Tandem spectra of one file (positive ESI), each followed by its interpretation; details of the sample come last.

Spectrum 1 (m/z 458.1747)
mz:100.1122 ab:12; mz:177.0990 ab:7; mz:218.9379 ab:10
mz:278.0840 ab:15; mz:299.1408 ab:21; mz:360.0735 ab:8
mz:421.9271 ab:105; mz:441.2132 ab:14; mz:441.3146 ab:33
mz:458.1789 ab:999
By mass alone: 100.1122 C6H14N+. No formula scored well. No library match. RT = 28 s

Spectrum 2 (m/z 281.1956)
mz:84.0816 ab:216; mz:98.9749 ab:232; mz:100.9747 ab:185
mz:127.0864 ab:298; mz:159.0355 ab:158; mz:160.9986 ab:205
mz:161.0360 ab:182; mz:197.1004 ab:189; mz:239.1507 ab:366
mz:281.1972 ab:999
Losses from the precursor: C3H6 to 239.1507. By mass alone: 84.0816 C5H10N+. Often a marker: 84.0816 (lysine or pipecolate immonium); isomers are possible. No formula scored well. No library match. RT = 6 s

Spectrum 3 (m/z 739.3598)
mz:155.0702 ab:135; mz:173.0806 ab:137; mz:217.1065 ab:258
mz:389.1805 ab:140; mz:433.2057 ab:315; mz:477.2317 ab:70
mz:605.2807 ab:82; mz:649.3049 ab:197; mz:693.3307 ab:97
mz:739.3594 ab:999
Ranked ion formulas (unconfirmed): C31H55N4O16+ 0.26. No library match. RT = 20 s

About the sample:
Organism or sample type: Homo sapiens
Material: plasma
Clinical group: scleroderma with PAH
Treatment: rest
Method: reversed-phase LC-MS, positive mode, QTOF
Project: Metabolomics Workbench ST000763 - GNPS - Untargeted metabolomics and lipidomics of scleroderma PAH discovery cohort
